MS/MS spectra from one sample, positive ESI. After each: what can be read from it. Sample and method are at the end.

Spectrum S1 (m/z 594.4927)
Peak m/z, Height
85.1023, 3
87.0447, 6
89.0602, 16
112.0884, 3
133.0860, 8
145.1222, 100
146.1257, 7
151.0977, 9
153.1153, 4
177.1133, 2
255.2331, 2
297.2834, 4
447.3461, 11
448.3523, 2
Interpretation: Tentative composition C32H68NO8+. Another ion of the same compound would help confirm this. Confidence 0.82. RT = 355 s.
Fragment ions: 87.0447: C4H7O2+ | 145.1222: C8H17O2+

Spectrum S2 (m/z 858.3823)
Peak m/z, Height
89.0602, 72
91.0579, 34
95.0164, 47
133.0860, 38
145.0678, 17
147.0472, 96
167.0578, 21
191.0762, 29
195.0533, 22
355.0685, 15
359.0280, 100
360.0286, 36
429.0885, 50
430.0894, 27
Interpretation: Small ions: 133.0860 C6H13O3+, 89.0602 C4H9O2+. Possible markers: 133.0860 (polyethylene glycol unit), 89.0602 (polyethylene glycol unit). RT = 361 s

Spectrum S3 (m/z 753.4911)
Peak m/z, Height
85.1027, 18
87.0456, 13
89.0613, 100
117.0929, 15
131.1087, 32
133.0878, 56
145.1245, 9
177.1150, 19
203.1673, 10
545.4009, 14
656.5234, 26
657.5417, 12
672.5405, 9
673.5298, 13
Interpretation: Tentative composition C36H75NaO12P+. Another ion of the same compound would help confirm this. Much of the strong signal is not assigned to this ion. RT = 365 s

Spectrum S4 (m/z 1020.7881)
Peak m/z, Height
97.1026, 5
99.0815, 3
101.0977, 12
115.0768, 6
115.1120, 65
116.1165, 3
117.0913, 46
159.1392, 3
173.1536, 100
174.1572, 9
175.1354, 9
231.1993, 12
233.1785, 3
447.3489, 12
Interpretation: Small ions: 173.1536 C10H21O2+, 117.0913 C6H13O2+, 115.1120 C7H15O+. RT = 368 s

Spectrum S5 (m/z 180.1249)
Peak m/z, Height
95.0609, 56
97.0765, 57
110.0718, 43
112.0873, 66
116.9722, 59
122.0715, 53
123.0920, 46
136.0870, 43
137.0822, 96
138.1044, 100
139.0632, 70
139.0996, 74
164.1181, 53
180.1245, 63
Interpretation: Tentative composition C8H14N5+. RT = 436 s

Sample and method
Listed for the study as a whole: Homo sapiens, environmental samples
Acquired on: Orbitrap (Q-Exactive)
Study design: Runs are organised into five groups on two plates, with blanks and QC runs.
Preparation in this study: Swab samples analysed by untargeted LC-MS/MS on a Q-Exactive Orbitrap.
Material: swab
